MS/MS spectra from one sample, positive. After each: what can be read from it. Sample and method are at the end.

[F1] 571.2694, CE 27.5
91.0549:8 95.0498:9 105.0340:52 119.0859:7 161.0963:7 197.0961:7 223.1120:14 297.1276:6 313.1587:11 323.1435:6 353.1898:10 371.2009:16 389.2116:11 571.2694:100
Tentative composition C35H39O7+.
Annotated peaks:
- 571.2694 C35H39O7+ precursor
- 389.2116 C26H29O3+ (C9H10O4 lost)
- 371.2009 C26H27O2+
- 353.1898 C26H25O+
- 323.1435 C24H19O+
- 313.1587 C23H21O+
- 297.1276 C22H17O+
- 223.1120 C16H15O+
- 197.0961 C14H13O+
- 161.0963 C11H13O+
- 119.0859 C9H11+
- 105.0340 C7H5O+
- 95.0498 C6H7O+
- 91.0549 C7H7+

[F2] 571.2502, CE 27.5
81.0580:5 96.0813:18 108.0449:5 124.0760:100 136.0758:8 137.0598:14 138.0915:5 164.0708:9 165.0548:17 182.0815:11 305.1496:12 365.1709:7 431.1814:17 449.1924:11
Tentative composition C26H39N2O12+.
Annotated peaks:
- 449.1924 C22H29N2O8+ (C4H10O4 lost)
- 365.1709 C18H25N2O6+
- 305.1496 C16H21N2O4+
- 182.0815 C9H12NO3+
- 165.0548 C9H9O3+
- 164.0708 C9H10NO2+
- 138.0915 C8H12NO+
- 137.0598 C8H9O2+
- 136.0758 C8H10NO+
- 124.0760 C7H10NO+
- 108.0449 C6H6NO+
- 96.0813 C6H10N+

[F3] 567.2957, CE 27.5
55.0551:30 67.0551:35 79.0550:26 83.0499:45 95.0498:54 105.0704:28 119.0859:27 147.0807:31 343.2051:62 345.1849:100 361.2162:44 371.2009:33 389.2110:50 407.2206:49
Tentative composition C33H43O8+.
Annotated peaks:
- 389.2110 C26H29O3+ (C7H14O5 lost)
- 371.2009 C26H27O2+ (C7H16O6 lost)
- 361.2162 C25H29O2+
- 345.1849 C24H25O2+
- 147.0807 C10H11O+
- 119.0859 C9H11+
- 105.0704 C8H9+
- 95.0498 C6H7O+
- 83.0499 C5H7O+
- 79.0550 C6H7+
- 67.0551 C5H7+
- 55.0551 C4H7+
Candidates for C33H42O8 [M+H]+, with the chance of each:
- CC=C(C)C(=O)OC1CC(OC(C)=O)C2(C)COC3C(O)C4(C)C5=C(C)C(c6ccoc6)CC5OC=CC4C1(C)C32: 0.14
- none of these: 0.86

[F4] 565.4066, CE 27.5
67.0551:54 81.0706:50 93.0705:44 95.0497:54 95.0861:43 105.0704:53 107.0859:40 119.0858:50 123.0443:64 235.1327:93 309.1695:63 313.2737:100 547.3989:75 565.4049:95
By mass alone: 123.0443 C7H7O2+, 119.0858 C9H11+, 107.0859 C8H11+, 105.0704 C8H9+, 95.0861 C7H11+, 95.0497 C6H7O+, 93.0705 C7H9+, 81.0706 C6H9+.

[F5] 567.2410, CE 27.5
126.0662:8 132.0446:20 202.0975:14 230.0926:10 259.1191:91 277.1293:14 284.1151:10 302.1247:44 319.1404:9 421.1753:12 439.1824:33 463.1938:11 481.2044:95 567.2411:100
By mass alone: 126.0662 C5H8N3O+. Ranked ion formulas (unconfirmed): C24H35N6O10+ (100% of fragment height).

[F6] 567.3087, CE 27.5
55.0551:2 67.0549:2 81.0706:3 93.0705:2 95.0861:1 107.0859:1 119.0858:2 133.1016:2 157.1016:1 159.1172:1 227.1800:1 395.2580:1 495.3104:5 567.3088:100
By mass alone: 159.1172 C12H15+, 157.1016 C12H13+, 133.1016 C10H13+, 119.0858 C9H11+, 107.0859 C8H11+, 95.0861 C7H11+, 93.0705 C7H9+, 81.0706 C6H9+, 67.0549 C5H7+. Ranked ion formulas (unconfirmed): C30H48O8P+ (91% of fragment height).

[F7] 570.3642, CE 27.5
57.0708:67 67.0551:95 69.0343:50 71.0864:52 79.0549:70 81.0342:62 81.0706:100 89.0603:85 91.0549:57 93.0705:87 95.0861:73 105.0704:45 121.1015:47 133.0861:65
By mass alone: 133.0861 C6H13O3+, 121.1015 C9H13+, 105.0704 C8H9+, 95.0861 C7H11+, 93.0705 C7H9+, 91.0549 C7H7+, 89.0603 C4H9O2+, 81.0706 C6H9+, 81.0342 C5H5O+, 79.0549 C6H7+. Possible markers: 133.0861 (polyethylene glycol unit), 91.0549 (benzyl or tropylium), 89.0603 (polyethylene glycol unit).

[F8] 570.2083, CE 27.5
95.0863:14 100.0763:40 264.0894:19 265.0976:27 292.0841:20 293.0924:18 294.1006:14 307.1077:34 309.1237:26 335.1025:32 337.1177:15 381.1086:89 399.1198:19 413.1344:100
By mass alone: 100.0763 C5H10NO+, 95.0863 C7H11+. Ranked ion formulas (unconfirmed): C28H32N3O10+ (89% of fragment height).

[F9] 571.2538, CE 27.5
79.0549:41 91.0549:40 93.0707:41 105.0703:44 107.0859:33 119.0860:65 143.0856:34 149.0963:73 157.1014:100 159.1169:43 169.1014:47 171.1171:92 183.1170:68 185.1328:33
Tentative composition C31H39O10+.
Annotated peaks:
- 185.1328 C14H17+
- 183.1170 C14H15+
- 171.1171 C13H15+
- 169.1014 C13H13+
- 159.1169 C12H15+
- 157.1014 C12H13+
- 149.0963 C10H13O+
- 143.0856 C11H11+
- 119.0860 C9H11+
- 107.0859 C8H11+
- 105.0703 C8H9+
- 93.0707 C7H9+
- 91.0549 C7H7+
- 79.0549 C6H7+

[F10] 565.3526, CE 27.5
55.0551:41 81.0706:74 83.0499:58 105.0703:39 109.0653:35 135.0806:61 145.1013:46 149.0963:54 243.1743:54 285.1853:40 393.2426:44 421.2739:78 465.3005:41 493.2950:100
Tentative composition C35H49O6+.
Annotated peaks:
- 493.2950 C31H41O5+ (C4H8O lost)
- 465.3005 C30H41O4+ (C5H8O2 lost)
- 421.2739 C28H37O3+ (C7H12O3 lost)
- 393.2426 C26H33O3+ (C9H16O3 lost)
- 285.1853 C19H25O2+
- 243.1743 C17H23O+
- 149.0963 C10H13O+
- 145.1013 C11H13+
- 135.0806 C9H11O+
- 109.0653 C7H9O+
- 105.0703 C8H9+
- 83.0499 C5H7O+
- 81.0706 C6H9+
- 55.0551 C4H7+

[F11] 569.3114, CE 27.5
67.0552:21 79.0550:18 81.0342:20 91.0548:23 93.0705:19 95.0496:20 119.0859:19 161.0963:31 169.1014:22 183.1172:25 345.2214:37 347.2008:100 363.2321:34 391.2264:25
Tentative composition C33H45O8+.
Annotated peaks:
- 363.2321 C25H31O2+
- 347.2008 C24H27O2+
- 345.2214 C25H29O+
- 183.1172 C14H15+
- 169.1014 C13H13+
- 161.0963 C11H13O+
- 119.0859 C9H11+
- 95.0496 C6H7O+
- 93.0705 C7H9+
- 91.0548 C7H7+
- 81.0342 C5H5O+
- 79.0550 C6H7+
- 67.0552 C5H7+
Candidates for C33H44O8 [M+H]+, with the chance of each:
- CC=C(C)C(=O)OC1CC(OC(C)=O)C2(C)COC3C(O)C4(C)C5=CCC(c6ccoc6)C5(C)OCCC4C1(C)C32: 0.14
- none of these: 0.86

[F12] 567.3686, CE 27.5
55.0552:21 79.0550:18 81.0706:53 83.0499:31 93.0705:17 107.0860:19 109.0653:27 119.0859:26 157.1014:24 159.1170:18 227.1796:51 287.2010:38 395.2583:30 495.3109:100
Tentative composition C35H51O6+.
Annotated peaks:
- 495.3109 C31H43O5+ (C4H8O lost)
- 395.2583 C26H35O3+ (C9H16O3 lost)
- 287.2010 C19H27O2+
- 227.1796 C17H23+
- 159.1170 C12H15+
- 157.1014 C12H13+
- 119.0859 C9H11+
- 109.0653 C7H9O+
- 107.0860 C8H11+
- 93.0705 C7H9+
- 83.0499 C5H7O+
- 81.0706 C6H9+
- 79.0550 C6H7+
- 55.0552 C4H7+

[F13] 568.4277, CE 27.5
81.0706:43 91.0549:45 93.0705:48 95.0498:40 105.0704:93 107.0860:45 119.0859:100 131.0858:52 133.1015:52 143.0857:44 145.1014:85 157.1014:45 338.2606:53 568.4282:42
By mass alone: 157.1014 C12H13+, 145.1014 C11H13+, 143.0857 C11H11+, 133.1015 C10H13+, 131.0858 C10H11+, 119.0859 C9H11+, 107.0860 C8H11+, 105.0704 C8H9+, 95.0498 C6H7O+, 93.0705 C7H9+, 91.0549 C7H7+, 81.0706 C6H9+. Possible markers: 91.0549 (benzyl or tropylium). Ranked ion formulas (unconfirmed): C36H59NO2P+ (100% of fragment height).

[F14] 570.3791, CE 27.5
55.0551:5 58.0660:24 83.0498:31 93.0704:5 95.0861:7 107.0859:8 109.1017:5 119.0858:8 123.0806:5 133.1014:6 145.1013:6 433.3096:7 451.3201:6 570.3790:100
Tentative composition C34H52NO6+.
Annotated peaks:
- 570.3790 C34H52NO6+ precursor
- 145.1013 C11H13+
- 133.1014 C10H13+
- 123.0806 C8H11O+
- 119.0858 C9H11+
- 109.1017 C8H13+
- 107.0859 C8H11+
- 95.0861 C7H11+
- 93.0704 C7H9+
- 83.0498 C5H7O+
- 58.0660 C3H8N+
- 55.0551 C4H7+

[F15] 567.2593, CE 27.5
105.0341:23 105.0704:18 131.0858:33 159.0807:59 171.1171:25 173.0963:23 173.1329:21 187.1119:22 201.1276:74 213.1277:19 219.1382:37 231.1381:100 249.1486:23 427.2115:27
Tentative composition C32H39O9+.
Annotated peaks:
- 427.2115 C25H31O6+ (C7H8O3 lost)
- 249.1486 C15H21O3+
- 231.1381 C15H19O2+
- 219.1382 C14H19O2+
- 213.1277 C15H17O+
- 201.1276 C14H17O+
- 187.1119 C13H15O+
- 173.1329 C13H17+
- 173.0963 C12H13O+
- 171.1171 C13H15+
- 159.0807 C11H11O+
- 131.0858 C10H11+
- 105.0704 C8H9+
- 105.0341 C7H5O+

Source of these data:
Organism listed for the study: Melia azedarach
Mass spectrometer: Q Exactive
Title: Reference metabolome of Melia azedarach, several tissues, redundant spectra removed
